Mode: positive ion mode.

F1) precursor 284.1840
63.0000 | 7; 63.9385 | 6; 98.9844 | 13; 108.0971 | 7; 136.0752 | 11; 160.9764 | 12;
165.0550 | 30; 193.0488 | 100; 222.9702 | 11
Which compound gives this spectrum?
Best ion formula, uncertain: C15H26NO4+. The call may need more than this one scan. Some main peaks are unassigned, so the spectrum may be mixed. Observed at 448 s.

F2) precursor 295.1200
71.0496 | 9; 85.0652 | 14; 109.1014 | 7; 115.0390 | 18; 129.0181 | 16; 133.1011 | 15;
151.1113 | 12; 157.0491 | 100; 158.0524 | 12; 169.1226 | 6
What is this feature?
Ranked ion formulas (unconfirmed): C12H23O6S+, score 0.85. If right, neutral C12H22O6S, [M+H]+. Under C12H23O6S+: assigned ions: 169.1226 C10H17O2+, 157.0491 C7H9O4+, 151.1113 C10H15O+, 133.1011 C10H13+, 129.0181 C5H5O4+, 115.0390 C5H7O3+, 109.1014 C8H13+, 85.0652 C5H9O+, 71.0496 C4H7O+. Observed at 451 s.

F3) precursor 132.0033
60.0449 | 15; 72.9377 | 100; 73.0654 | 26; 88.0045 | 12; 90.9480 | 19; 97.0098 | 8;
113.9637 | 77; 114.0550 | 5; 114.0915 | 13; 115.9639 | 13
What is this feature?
No annotation. Observed at 459 s.

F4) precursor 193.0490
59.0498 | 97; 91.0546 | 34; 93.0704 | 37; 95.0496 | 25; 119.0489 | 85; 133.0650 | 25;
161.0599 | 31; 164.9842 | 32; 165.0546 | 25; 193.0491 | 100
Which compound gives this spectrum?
The ion is C10H9O4+. Estimated probability 1.00. Observed at 465 s.
Assigned peaks: m/z 193.0491 C10H9O4+ precursor | m/z 165.0546 C9H9O3+ | m/z 119.0489 C8H7O+ | m/z 95.0496 C6H7O+ | m/z 93.0704 C7H9+ | m/z 91.0546 C7H7+

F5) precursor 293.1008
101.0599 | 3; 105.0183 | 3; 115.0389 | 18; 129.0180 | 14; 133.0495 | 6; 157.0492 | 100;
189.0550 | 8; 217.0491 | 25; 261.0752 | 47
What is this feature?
Likely formula C15H16O6 ([M+H]+, ion C15H17O6+). A better scan would help confirm this. Estimated probability 0.87. Observed at 471 s.
Assigned peaks: m/z 261.0752 C14H13O5+ | m/z 217.0491 C12H9O4+ | m/z 189.0550 C11H9O3+ | m/z 157.0492 C7H9O4+ | m/z 133.0495 C5H9O4+ | m/z 129.0180 C5H5O4+ | m/z 115.0389 C5H7O3+

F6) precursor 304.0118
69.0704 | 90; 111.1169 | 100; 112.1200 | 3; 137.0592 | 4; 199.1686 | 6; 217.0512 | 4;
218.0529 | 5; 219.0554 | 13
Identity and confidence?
By mass alone: 69.0704 C5H9+. Observed at 473 s.

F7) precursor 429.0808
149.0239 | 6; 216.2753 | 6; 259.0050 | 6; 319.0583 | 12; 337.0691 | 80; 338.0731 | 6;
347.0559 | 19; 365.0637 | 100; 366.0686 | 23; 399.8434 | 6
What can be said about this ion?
Best ion formula, uncertain: C21H17O10+. Estimated probability 0.83. Observed at 476 s.
Assigned peaks: m/z 365.0637 C20H13O7+ | m/z 347.0559 C20H11O6+ | m/z 337.0691 C19H13O6+ | m/z 319.0583 C19H11O5+ | m/z 149.0239 C8H5O3+

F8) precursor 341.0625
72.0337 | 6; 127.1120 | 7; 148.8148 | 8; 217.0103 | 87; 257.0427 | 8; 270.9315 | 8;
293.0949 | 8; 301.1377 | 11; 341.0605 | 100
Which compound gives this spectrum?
By mass alone: 127.1120 C8H15O+. Ranked ion formulas (unconfirmed): C11H18O10P+, score 0.21. Observed at 478 s.

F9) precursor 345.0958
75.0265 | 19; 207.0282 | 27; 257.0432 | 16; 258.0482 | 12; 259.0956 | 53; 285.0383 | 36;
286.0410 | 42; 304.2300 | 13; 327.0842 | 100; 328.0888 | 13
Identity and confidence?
Likely formula C18H16O7 ([M+H]+, ion C18H17O7+). Observed at 486 s.

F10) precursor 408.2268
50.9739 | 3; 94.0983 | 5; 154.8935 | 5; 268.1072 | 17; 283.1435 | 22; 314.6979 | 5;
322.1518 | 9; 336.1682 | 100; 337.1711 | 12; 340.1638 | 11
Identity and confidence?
Best ion formula, uncertain: C24H30N3O3+. This ion alone may not settle the call. Observed at 488 s.

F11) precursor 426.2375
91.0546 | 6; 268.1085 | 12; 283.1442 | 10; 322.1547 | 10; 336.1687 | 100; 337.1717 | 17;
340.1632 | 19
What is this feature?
[M+H]+ of C24H31N3O4; a weak lead is Dihydroxyisoechinulin a, C=CC(C)(C)c1[nH]c2ccc(CC(O)C(C)(C)O)cc2c1C=C1NC(=O)C(C)NC1=O or something close to it. Class: Carboxylic acids and derivatives. Estimated probability 0.50. Observed at 488 s.
Possible structures for C24H31N3O4 [M+H]+ (probability): Dihydroxyisoechinulin a, C=CC(C)(C)c1[nH]c2ccc(CC(O)C(C)(C)O)cc2c1C=C1NC(=O)C(C)NC1=O: 12% | Rubrumazine B, C=CC(C)(C)c1[nH]c2c(CC(O)C(C)(C)O)cccc2c1C=C1NC(=O)C(C)NC1=O: 11% | none of these: 77%
Assigned peaks: m/z 336.1687 C20H22N3O2+ | m/z 322.1547 C19H20N3O2+ | m/z 283.1442 C17H19N2O2+ | m/z 268.1085 C15H14N3O2+ | m/z 91.0546 C7H7+

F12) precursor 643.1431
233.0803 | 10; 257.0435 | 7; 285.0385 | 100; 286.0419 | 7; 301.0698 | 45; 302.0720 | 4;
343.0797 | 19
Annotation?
Ranked ion formulas (unconfirmed): C34H27O13+, score 0.57; C22H31N2O20+, score 0.11. If right, neutral C34H26O13, [M+H]+. Under C34H27O13+: fragment formulas: 343.0797 C18H15O7+, 301.0698 C16H13O6+, 285.0385 C15H9O6+, 257.0435 C14H9O5+, 233.0803 C13H13O4+. Observed at 491 s.

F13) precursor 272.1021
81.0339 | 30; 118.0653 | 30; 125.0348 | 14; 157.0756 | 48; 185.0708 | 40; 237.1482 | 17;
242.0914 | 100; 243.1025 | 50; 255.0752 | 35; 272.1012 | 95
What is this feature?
Likely formula C14H13N3O3 ([M+H]+, ion C14H14N3O3+). Estimated probability 0.86. Observed at 491 s.
Possible structures for C14H13N3O3 [M+H]+ (probability): O=C1NC(CO)C(O)=NC1=Cc1c[nH]c2ccccc12 (in silico): 11% | 3-(2-hydroxyethylamino)-4-(1H-indol-3-yl)pyrrole-2,5-dione, O=C1NC(=O)C(c2c[nH]c3ccccc23)=C1NCCO: 7% | none of these: 82%
Assigned peaks: m/z 272.1012 C14H14N3O3+ precursor | m/z 255.0752 C14H11N2O3+ | m/z 242.0914 C13H12N3O2+ | m/z 185.0708 C11H9N2O+ | m/z 157.0756 C10H9N2+ | m/z 125.0348 C5H5N2O2+ | m/z 118.0653 C8H8N+ | m/z 81.0339 C5H5O+

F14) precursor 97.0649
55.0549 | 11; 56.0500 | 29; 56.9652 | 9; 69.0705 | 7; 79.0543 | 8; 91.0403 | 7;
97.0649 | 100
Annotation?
Best ion formula, uncertain: C6H9O+. A better scan would help confirm this. Observed at 491 s.

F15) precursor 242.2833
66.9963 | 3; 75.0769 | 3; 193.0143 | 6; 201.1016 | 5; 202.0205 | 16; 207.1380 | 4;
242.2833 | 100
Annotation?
The ion is C16H36N+. Observed at 496 s.

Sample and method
Listed for the study as a whole: Bacteria, Fungi
MS platform: Q Exactive Plus
This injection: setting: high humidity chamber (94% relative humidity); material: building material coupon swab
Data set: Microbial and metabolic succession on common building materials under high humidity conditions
Keywords: metabolomics, built environment
